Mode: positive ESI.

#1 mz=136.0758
91.0549 100 C7H7+ (CH3NO lost)
107.0496 61 C7H7O+ (CH3N lost)
103.0543 15
77.0400 11
94.0428 11
121.0642 8
118.0644 7
108.0540 7
92.0591 7
119.0348 6
Result: Composition C8H10NO+; not identified further. A better scan would help confirm this. RT = 24 s

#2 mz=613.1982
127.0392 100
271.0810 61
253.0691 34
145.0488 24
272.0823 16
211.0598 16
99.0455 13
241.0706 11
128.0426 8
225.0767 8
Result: Small ions: 127.0392 C6H7O3+. RT = 38 s

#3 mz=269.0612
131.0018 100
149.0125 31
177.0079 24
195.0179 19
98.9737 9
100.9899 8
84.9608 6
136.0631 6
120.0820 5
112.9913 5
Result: Reads as metal adduct ion. RT = 44 s

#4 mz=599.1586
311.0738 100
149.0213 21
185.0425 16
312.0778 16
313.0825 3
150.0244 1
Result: Composition C24H32NaO16+; not identified further. RT = 56 s

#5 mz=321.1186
127.0390 100 C6H7O3+ (C7H14O6 lost)
159.0666 14 C7H11O4+ (C6H10O5 lost)
141.0545 13 C7H9O3+ (C6H12O6 lost)
113.0604 13 C6H9O2+
85.0279 7 C4H5O2+
145.0486 6
128.0411 6
237.0764 5 C12H13O5+ (CH8O4 lost)
97.0298 4
228.9748 4
Result: Tentative composition C13H21O9+. This spectrum alone may not be enough to confirm it. RT = 108 s

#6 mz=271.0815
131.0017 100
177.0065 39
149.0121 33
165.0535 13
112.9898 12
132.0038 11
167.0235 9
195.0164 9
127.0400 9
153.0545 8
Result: Reads as metal adduct ion. RT = 125 s

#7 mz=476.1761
152.0710 100 C8H10NO2+
110.0610 68 C6H8NO+
153.0742 14
317.0656 9
145.0507 8 C6H9O4+
111.0611 6
301.0366 5
139.0421 4
473.1489 4
239.0328 4
Result: Likely formula C20H29NO12 ([M+H]+, ion C20H30NO12+). RT = 179 s

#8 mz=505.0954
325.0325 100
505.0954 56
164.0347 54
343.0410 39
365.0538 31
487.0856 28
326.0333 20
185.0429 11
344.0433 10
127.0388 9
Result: Mass differences fit H2O to 487.0856, C6H12O6 to 325.0325. RT = 189 s

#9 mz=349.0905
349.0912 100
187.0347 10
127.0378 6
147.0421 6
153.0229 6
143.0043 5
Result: Composition C15H18NaO8+; not identified further. A better scan would help confirm this. RT = 190 s

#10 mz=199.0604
140.0467 100 C7H8O3+•
125.0238 68 C6H5O3+ (C3H6O2 lost)
97.0296 12 C5H5O2+ (C4H6O3 lost)
95.0503 11 C6H7O+ (C3H4O4 lost)
181.0508 10 C9H9O4+ (H2O lost)
111.0449 8 C6H7O2+ (C3H4O3 lost)
77.0389 8 C6H5+ phenyl
110.0367 6
121.0292 6 C7H5O2+ (C2H6O3 lost)
153.0561 5
Result: [M+H]+ of C9H10O5, probably Syringic acid, COc1cc(C(=O)O)cc(OC)c1O. Likely class: Benzene and substituted derivatives. RT = 204 s.
Chance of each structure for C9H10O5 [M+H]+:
  Syringic acid, COc1cc(C(=O)O)cc(OC)c1O, p=0.73
  other, p=0.27

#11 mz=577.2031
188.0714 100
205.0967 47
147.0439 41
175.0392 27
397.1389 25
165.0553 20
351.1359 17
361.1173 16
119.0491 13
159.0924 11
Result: Small ions: 159.0924 C10H11N2+, 119.0491 C8H7O+. RT = 228 s

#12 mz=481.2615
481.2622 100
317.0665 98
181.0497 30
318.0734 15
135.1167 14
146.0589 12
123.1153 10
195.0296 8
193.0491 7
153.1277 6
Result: Small ions: 153.1277 C10H17O+. RT = 230 s

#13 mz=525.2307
525.2312 100 C24H38NaO11+ precursor
167.0704 54 C9H11O3+
219.1016 20 C13H15O3+
175.1466 17
335.0960 16 C11H20NaO10+ (C13H18O lost)
395.2052 12 C19H32NaO7+ (C5H6O4 lost)
211.1693 8 C13H23O2+
272.1074 8
133.1003 8
211.0979 7 C11H15O4+
Result: Likely formula C24H38O11 ([M+Na]+, ion C24H38NaO11+). This ion alone may not settle the call. RT = 246 s

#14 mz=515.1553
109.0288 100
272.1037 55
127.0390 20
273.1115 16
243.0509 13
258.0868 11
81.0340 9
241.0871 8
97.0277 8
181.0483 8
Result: Small ions: 127.0390 C6H7O3+, 109.0288 C6H5O2+, 81.0340 C5H5O+. RT = 247 s

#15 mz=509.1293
347.0764 100 C17H15O8+ (C6H10O5 lost)
348.0792 19
177.0912 15 C11H13O2+
344.0887 7
153.0557 6 C8H9O3+
137.0601 6 C8H9O2+
181.0486 6
331.0786 5
163.0752 3
357.0963 3
Result: Likely formula C23H24O13 ([M+H]+, ion C23H25O13+). Likely class: Flavonoids. RT = 258 s.
Chance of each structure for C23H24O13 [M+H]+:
  Syringetin-3-O-glucoside, COc1cc(-c2oc3cc(O)cc(O)c3c(=O)c2OC2OC(CO)C(O)C(O)C2O)cc(OC)c1O, p=0.31
  eupatolitin 3-glucoside, COc1cc2oc(-c3ccc(O)c(O)c3)c(OC3OC(CO)C(O)C(O)C3O)c(=O)c2c(O)c1OC, p=0.05
  other, p=0.64

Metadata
Source given for the study: food metagenome
Acquired on: maXis
Preparation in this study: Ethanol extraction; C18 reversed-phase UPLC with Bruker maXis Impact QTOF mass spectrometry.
Sample: material: food; extract: ethanol; method: C18 RP-UPLC, Bruker maXis Impact QTOF
Project: ONR - Human Diet - QTOF
Keywords: food
